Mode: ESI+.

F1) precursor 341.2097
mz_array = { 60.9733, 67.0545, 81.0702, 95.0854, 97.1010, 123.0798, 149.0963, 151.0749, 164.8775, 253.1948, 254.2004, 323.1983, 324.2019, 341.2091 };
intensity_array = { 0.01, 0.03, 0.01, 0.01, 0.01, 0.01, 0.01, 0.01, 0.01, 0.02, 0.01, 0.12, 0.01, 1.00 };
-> Likely formula C20H30O3 ([M+Na]+, ion C20H30NaO3+). Eluted at 340 s.
Peaks:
- 341.2091: C20H30NaO3+ (precursor)
- 323.1983: C20H28NaO2+ (loss of H2O)
- 253.1948: C19H25+ (loss of CH5NaO3)
- 151.0749: C9H11O2+
- 149.0963: C10H13O+
- 123.0798: C8H11O+
- 97.1010: C7H13+
- 95.0854: C7H11+
- 81.0702: C6H9+
- 67.0545: C5H7+
Structure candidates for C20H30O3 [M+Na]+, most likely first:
- 12-Hydroxyabietic acid, CC(C)C1=CC2=CCC3C(C)(C(=O)O)CCCC3(C)C2CC1O (0.06)
- (Ent-7alpha)-7-Hydroxy-8(14),15-pimaradien-19-oic acid, C=CC1(C)C=C2C(O)CC3C(C)(C(=O)O)CCCC3(C)C2CC1 (0.06)
- none of these (0.88)

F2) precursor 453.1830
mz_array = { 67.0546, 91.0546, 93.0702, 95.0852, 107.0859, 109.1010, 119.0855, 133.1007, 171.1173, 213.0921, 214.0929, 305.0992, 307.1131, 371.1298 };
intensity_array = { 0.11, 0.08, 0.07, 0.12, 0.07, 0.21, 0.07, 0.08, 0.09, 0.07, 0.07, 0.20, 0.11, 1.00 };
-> Low-mass fragments fit 171.1173 C13H15+, 133.1007 C10H13+, 119.0855 C9H11+, 109.1010 C8H13+, 107.0859 C8H11+, 95.0852 C7H11+, 93.0702 C7H9+, 91.0546 C7H7+, 67.0546 C5H7+. Eluted at 316 s.

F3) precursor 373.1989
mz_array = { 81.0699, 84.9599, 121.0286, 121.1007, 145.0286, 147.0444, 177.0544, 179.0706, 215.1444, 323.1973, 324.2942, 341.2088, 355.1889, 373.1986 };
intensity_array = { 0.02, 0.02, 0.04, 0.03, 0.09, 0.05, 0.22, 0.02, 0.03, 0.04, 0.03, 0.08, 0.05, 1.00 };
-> Formula candidates: C15H34O8P+ (score 0.50, explains 67%). Losses from the precursor: H2O to 355.1889. Low-mass fragments fit 121.1007 C9H13+, 81.0699 C6H9+. Eluted at 332 s.

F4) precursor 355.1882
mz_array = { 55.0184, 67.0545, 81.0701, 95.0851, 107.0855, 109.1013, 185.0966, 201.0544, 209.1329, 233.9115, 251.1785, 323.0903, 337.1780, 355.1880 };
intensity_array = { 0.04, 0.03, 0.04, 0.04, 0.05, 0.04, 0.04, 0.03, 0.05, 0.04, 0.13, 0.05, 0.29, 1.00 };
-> Tentative composition C20H28NaO4+. Eluted at 304 s.
Peaks:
- 355.1880: C20H28NaO4+ (precursor)
- 337.1780: C20H26NaO3+ (loss of H2O)
- 251.1785: C19H23+
- 209.1329: C16H17+
- 201.0544: C12H9O3+
- 185.0966: C13H13O+
- 109.1013: C8H13+
- 107.0855: C8H11+
- 95.0851: C7H11+
- 81.0701: C6H9+
- 67.0545: C5H7+
- 55.0184: C3H3O+

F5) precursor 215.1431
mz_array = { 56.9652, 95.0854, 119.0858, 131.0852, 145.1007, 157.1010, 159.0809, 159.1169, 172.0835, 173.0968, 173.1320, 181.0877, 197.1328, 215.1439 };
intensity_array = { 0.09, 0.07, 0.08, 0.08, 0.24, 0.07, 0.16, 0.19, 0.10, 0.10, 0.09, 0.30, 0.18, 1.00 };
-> Composition C15H19O+; not identified further. Eluted at 344 s.
Peaks:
- 215.1439: C15H19O+ (precursor)
- 197.1328: C15H17+ (loss of H2O)
- 173.1320: C13H17+ (loss of C2H2O)
- 173.0968: C12H13O+ (loss of C3H6)
- 159.1169: C12H15+ (loss of C3H4O)
- 159.0809: C11H11O+ (loss of C4H8)
- 157.1010: C12H13+ (loss of C3H6O)
- 145.1007: C11H13+ (loss of C4H6O)
- 131.0852: C10H11+ (loss of C5H8O)
- 119.0858: C9H11+ (loss of C6H8O)
- 95.0854: C7H11+
Structure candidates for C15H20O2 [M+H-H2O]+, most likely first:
- C=C1C(=O)OC2CC3(C)CCCC(=C)C3CC12 (0.17)
- none of these (0.83)

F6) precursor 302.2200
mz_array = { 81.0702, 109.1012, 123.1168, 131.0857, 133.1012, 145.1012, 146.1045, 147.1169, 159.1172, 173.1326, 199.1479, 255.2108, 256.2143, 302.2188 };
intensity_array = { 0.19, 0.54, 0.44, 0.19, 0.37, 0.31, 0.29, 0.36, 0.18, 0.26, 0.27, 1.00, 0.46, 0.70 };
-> Low-mass fragments fit 147.1169 C11H15+, 133.1012 C10H13+, 123.1168 C9H15+, 109.1012 C8H13+, 81.0702 C6H9+. Eluted at 316 s.

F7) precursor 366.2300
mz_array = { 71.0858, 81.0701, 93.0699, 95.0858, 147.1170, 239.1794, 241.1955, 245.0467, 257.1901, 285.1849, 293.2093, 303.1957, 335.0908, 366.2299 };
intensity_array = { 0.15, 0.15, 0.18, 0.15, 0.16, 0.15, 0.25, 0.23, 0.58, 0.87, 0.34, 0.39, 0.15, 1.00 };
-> Low-mass fragments fit 147.1170 C11H15+, 95.0858 C7H11+, 93.0699 C7H9+, 81.0701 C6H9+, 71.0858 C5H11+. Eluted at 328 s.

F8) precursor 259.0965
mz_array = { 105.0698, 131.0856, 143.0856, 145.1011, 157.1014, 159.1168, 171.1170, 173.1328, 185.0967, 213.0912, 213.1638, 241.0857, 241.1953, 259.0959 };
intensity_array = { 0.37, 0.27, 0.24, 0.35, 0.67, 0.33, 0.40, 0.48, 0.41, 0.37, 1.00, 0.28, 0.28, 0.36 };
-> Composition C15H15O4+; not identified further. Eluted at 320 s.
Peaks:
- 259.0959: C15H15O4+ (precursor)
- 241.0857: C15H13O3+ (loss of H2O)
- 213.0912: C14H13O2+ (loss of CH2O2)
- 185.0967: C13H13O+ (loss of C2H2O3)
- 171.1170: C13H15+ (loss of C2O4)
- 159.1168: C12H15+ (loss of C3O4)
- 157.1014: C12H13+
- 145.1011: C11H13+
- 143.0856: C11H11+
- 131.0856: C10H11+
- 105.0698: C8H9+

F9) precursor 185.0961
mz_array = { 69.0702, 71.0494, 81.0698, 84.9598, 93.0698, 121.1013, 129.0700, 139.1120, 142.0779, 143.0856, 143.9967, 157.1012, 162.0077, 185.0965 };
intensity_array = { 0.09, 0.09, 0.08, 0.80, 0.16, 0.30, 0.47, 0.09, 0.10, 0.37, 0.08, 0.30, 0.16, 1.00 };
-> Tentative composition C13H13O+. Another ion of the same compound would help confirm this. Eluted at 325 s.
Peaks:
- 185.0965: C13H13O+ (precursor)
- 157.1012: C12H13+ (loss of CO)
- 143.0856: C11H11+ (loss of C2H2O)
- 142.0779: C11H10+•
- 129.0700: C10H9+ (loss of C3H4O)
- 93.0698: C7H9+ (loss of C6H4O)
- 81.0698: C6H9+
- 71.0494: C4H7O+
- 69.0702: C5H9+

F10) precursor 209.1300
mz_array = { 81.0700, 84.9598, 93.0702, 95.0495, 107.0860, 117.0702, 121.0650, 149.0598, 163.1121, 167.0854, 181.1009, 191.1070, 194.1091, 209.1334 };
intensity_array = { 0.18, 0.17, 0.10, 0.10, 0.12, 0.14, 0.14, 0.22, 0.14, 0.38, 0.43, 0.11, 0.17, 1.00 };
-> Low-mass fragments fit 163.1121 C11H15O+, 121.0650 C8H9O+, 117.0702 C9H9+, 107.0860 C8H11+, 95.0495 C6H7O+, 93.0702 C7H9+, 81.0700 C6H9+. Eluted at 321 s.

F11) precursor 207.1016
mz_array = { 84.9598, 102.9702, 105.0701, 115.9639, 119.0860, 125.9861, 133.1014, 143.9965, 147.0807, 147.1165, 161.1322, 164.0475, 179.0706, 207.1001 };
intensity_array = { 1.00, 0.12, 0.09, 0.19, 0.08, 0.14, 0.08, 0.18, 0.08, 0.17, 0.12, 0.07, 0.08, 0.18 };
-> Composition C12H15O3+; not identified further. Some main peaks are unassigned, so the spectrum may be mixed. Eluted at 349 s.

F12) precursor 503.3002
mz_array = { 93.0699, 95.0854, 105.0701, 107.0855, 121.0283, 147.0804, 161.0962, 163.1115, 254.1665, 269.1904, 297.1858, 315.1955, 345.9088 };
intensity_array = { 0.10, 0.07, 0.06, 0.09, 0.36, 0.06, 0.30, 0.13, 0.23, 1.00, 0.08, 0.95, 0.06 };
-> Likely formula C29H42O7 ([M+H]+, ion C29H43O7+). Eluted at 323 s.
Peaks:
- 315.1955: C20H27O3+
- 297.1858: C20H25O2+
- 269.1904: C19H25O+
- 254.1665: C18H22O+•
- 163.1115: C11H15O+
- 161.0962: C11H13O+
- 147.0804: C10H11O+
- 121.0283: C7H5O2+
- 107.0855: C8H11+
- 105.0701: C8H9+
- 95.0854: C7H11+
- 93.0699: C7H9+
Structure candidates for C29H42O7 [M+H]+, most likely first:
- CC(C)C1=CC2CC3(C=O)C4CCC(C)C4CC2(COC2CC4OC(C)(C)OC4C(C)O2)C13C(=O)O (0.13)
- CC(C)C1=CC2CC3(C=O)C4CCC(C)C4CC2(COC2OC(C)C4OCC(C)C4C2O)C13C(=O)O (0.07)
- CCCOC1C(C)OC(OCC23CC4C(C)CCC4C4(C=O)CC2C=C(C(C)C)C43C(=O)O)C2OC12 (0.04)
- none of these (0.76)

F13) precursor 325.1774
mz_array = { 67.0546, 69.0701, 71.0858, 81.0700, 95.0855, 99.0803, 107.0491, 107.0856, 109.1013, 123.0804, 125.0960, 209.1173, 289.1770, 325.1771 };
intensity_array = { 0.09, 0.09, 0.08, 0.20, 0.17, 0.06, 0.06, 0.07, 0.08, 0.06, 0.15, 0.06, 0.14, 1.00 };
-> Tentative composition C19H26NaO3+. Eluted at 309 s.
Peaks:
- 325.1771: C19H26NaO3+ (precursor)
- 209.1173: C12H17O3+
- 125.0960: C8H13O+
- 123.0804: C8H11O+
- 109.1013: C8H13+
- 107.0856: C8H11+
- 107.0491: C7H7O+
- 99.0803: C6H11O+
- 95.0855: C7H11+
- 81.0700: C6H9+
- 71.0858: C5H11+
- 69.0701: C5H9+
- 67.0546: C5H7+
Structure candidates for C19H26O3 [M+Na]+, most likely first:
- formestane, CC12CCC3C(CCC4=C(O)C(=O)CCC43C)C1CCC2=O (0.36)
- none of these (0.64)

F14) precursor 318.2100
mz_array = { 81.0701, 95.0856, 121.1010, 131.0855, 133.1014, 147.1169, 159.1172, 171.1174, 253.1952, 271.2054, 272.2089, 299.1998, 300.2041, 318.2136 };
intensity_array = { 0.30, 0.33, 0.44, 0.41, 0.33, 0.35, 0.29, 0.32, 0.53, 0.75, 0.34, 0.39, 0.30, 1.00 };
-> Low-mass fragments fit 95.0856 C7H11+, 81.0701 C6H9+. Eluted at 320 s.

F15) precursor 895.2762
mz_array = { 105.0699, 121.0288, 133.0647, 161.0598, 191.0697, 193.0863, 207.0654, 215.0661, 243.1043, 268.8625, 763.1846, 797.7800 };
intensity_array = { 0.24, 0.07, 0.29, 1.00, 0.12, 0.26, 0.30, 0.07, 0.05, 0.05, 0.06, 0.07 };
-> Likely formula C46H48O17 ([M+Na]+, ion C46H48NaO17+). Eluted at 313 s.
Peaks:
- 207.0654: C11H11O4+
- 193.0863: C11H13O3+
- 191.0697: C11H11O3+
- 161.0598: C10H9O2+
- 133.0647: C9H9O+
- 121.0288: C7H5O2+
- 105.0699: C8H9+

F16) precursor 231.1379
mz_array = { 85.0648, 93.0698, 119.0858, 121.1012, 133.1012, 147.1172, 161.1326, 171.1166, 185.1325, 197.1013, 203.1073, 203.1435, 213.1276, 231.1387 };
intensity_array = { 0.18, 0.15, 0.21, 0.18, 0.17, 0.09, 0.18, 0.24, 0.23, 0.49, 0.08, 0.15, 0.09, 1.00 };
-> Composition C15H19O2+; not identified further. Eluted at 335 s.
Peaks:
- 231.1387: C15H19O2+ (precursor)
- 213.1276: C15H17O+ (loss of H2O)
- 203.1435: C14H19O+ (loss of CO)
- 203.1073: C13H15O2+ (loss of C2H4)
- 185.1325: C14H17+ (loss of CH2O2)
- 171.1166: C13H15+ (loss of C2H4O2)
- 161.1326: C12H17+ (loss of C3H2O2)
- 147.1172: C11H15+ (loss of C4H4O2)
- 133.1012: C10H13+ (loss of C5H6O2)
- 121.1012: C9H13+
- 119.0858: C9H11+
- 93.0698: C7H9+
- 85.0648: C5H9O+

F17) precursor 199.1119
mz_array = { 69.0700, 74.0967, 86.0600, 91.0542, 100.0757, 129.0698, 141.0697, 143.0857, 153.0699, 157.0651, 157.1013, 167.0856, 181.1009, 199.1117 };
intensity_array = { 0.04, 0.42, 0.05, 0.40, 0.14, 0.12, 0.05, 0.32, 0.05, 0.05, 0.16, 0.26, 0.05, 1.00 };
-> Composition C14H15O+; not identified further. Eluted at 331 s.
Peaks:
- 199.1117: C14H15O+ (precursor)
- 181.1009: C14H13+ (loss of H2O)
- 167.0856: C13H11+ (loss of CH4O)
- 157.1013: C12H13+ (loss of C2H2O)
- 157.0651: C11H9O+ (loss of C3H6)
- 153.0699: C12H9+ (loss of C2H6O)
- 143.0857: C11H11+ (loss of C3H4O)
- 141.0697: C11H9+ (loss of C3H6O)
- 129.0698: C10H9+ (loss of C4H6O)
- 91.0542: C7H7+
- 69.0700: C5H9+

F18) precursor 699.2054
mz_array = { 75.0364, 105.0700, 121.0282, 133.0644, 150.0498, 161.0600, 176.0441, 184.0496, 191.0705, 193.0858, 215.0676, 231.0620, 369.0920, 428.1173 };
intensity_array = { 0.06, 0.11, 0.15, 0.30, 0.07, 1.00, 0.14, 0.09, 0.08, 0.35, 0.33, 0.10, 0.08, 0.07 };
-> Tentatively COc1cc(C(O)C(COC(=O)c2ccc(O)cc2)Oc2c(OC)cc(C=CCOC(=O)c3ccc(O)cc3)cc2OC)cc(OC)c1O or a related isomer (C36H36O13, [M+Na]+). Likely class: Furanoid lignans. Eluted at 313 s.
Peaks:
- 231.0620: C11H12NaO4+
- 215.0676: C11H12NaO3+
- 193.0858: C11H13O3+
- 191.0705: C11H11O3+
- 176.0441: C8H9NaO3+•
- 161.0600: C10H9O2+
- 133.0644: C9H9O+
- 121.0282: C7H5O2+
- 105.0700: C8H9+
Structure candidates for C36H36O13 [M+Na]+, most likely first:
- COc1cc(C(O)C(COC(=O)c2ccc(O)cc2)Oc2c(OC)cc(C=CCOC(=O)c3ccc(O)cc3)cc2OC)cc(OC)c1O (0.25)
- Quiquelignan f, COc1ccc(C(O)C(COC(=O)c2ccc(O)cc2)Oc2c(OC)cc(C=CCOC(=O)c3ccc(O)cc3)cc2OC)c(OC)c1O (0.10)
- none of these (0.65)

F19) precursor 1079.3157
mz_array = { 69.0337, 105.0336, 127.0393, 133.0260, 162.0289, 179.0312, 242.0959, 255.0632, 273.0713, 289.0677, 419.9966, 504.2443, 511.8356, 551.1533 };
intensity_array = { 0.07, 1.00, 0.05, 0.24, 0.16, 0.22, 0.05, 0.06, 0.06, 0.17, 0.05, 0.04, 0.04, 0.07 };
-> Low-mass fragments fit 127.0393 C6H7O3+, 69.0337 C4H5O+. Eluted at 319 s.

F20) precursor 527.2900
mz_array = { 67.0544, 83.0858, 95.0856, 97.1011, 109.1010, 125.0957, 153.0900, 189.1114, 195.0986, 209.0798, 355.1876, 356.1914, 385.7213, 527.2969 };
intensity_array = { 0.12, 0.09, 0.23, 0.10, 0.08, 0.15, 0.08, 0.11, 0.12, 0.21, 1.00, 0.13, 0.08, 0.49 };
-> Low-mass fragments fit 125.0957 C8H13O+, 109.1010 C8H13+, 97.1011 C7H13+, 95.0856 C7H11+, 83.0858 C6H11+, 67.0544 C5H7+. Eluted at 338 s.

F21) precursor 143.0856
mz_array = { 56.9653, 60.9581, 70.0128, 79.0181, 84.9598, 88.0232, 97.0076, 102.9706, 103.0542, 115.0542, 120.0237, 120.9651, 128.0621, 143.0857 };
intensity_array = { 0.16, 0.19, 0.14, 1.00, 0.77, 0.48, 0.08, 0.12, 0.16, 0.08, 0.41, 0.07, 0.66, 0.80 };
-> Composition C11H11+; not identified further. May be an in-source fragment. Some main peaks are unassigned, so the spectrum may be mixed. Eluted at 331 s.

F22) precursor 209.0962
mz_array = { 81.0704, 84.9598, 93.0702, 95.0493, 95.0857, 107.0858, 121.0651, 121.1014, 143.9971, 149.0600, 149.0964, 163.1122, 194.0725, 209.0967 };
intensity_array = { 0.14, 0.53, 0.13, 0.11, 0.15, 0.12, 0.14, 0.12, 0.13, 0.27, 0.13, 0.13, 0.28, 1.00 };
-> Composition C15H13O+; not identified further. Another ion of the same compound would help confirm this. Eluted at 332 s.

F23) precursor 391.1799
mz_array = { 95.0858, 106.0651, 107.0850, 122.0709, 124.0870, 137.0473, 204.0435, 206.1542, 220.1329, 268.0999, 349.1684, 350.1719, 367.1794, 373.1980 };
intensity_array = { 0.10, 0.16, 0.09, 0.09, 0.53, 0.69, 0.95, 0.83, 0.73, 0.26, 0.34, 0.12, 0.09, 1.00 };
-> Low-mass fragments fit 124.0870 C6H10N3+, 122.0709 C6H8N3+, 106.0651 C7H8N+, 95.0858 C7H11+. Eluted at 314 s.

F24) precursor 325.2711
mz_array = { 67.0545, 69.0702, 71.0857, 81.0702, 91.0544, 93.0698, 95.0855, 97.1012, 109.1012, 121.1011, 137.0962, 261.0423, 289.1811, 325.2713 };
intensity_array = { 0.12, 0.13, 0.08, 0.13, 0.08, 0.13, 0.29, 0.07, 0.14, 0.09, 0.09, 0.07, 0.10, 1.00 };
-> Low-mass fragments fit 121.1011 C9H13+, 109.1012 C8H13+, 97.1012 C7H13+, 95.0855 C7H11+, 93.0698 C7H9+, 91.0544 C7H7+, 81.0702 C6H9+, 71.0857 C5H11+, 69.0702 C5H9+, 67.0545 C5H7+. Possible markers: 91.0544 (benzyl or tropylium). Eluted at 333 s.

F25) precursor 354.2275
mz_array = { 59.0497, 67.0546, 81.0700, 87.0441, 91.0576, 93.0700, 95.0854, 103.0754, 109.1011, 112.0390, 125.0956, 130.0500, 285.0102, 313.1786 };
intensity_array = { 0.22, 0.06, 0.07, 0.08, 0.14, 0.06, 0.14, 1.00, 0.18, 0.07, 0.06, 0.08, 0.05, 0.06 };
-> Tentative composition C19H32NO5+. Eluted at 344 s.
Peaks:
- 130.0500: C5H8NO3+
- 125.0956: C8H13O+
- 112.0390: C5H6NO2+
- 109.1011: C8H13+
- 103.0754: C5H11O2+
- 95.0854: C7H11+
- 93.0700: C7H9+
- 87.0441: C4H7O2+
- 81.0700: C6H9+
- 67.0546: C5H7+
- 59.0497: C3H7O+

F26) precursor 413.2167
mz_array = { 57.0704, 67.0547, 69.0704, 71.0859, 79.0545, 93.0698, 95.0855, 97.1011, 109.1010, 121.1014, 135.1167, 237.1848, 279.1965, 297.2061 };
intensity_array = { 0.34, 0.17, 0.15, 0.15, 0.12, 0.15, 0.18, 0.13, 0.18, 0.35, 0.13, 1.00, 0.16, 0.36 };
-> Likely formula C21H32O8 ([M+H]+, ion C21H33O8+). Eluted at 348 s.
Peaks:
- 297.2061: C17H29O4+
- 237.1848: C15H25O2+
- 135.1167: C10H15+
- 121.1014: C9H13+
- 109.1010: C8H13+
- 97.1011: C7H13+
- 95.0855: C7H11+
- 93.0698: C7H9+
- 79.0545: C6H7+
- 71.0859: C5H11+
- 69.0704: C5H9+
- 67.0547: C5H7+
- 57.0704: C4H9+

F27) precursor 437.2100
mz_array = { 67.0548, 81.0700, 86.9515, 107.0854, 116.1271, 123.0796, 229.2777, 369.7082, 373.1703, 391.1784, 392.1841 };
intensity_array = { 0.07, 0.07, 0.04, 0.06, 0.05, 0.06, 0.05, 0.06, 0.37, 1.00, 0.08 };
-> Low-mass fragments fit 107.0854 C8H11+, 81.0700 C6H9+. Eluted at 316 s.

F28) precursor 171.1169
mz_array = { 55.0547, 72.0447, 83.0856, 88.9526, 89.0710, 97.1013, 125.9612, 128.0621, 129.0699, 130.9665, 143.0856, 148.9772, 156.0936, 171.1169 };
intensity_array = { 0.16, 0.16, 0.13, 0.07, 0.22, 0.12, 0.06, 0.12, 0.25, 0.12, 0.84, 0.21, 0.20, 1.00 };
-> Composition C13H15+; not identified further. This scan alone may not settle the call. Eluted at 319 s.
Peaks:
- 171.1169: C13H15+ (precursor)
- 156.0936: C12H12+•
- 143.0856: C11H11+ (loss of C2H4)
- 129.0699: C10H9+ (loss of C3H6)
- 128.0621: C10H8+•
- 83.0856: C6H11+ (loss of C7H4)
- 55.0547: C4H7+

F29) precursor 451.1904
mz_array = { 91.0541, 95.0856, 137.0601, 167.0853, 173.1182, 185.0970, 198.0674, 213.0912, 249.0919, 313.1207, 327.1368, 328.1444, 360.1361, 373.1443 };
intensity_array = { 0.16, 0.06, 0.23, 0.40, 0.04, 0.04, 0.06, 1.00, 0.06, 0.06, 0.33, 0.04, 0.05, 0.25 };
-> Losses from the precursor: C6H6 to 373.1443. Low-mass fragments fit 137.0601 C8H9O2+, 95.0856 C7H11+, 91.0541 C7H7+. Possible markers: 91.0541 (benzyl or tropylium). Eluted at 312 s.

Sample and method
Source given for the study: C57BL/6N
Acquired on: Q Exactive
Method: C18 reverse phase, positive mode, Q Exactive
Extract: methanol-water (1:1)
Material: rodent bedding
Time: surgery
Latitude and longitude as deposited: 42.06 N, 87.67 W
Title: ONR Primary - Stool
Accession: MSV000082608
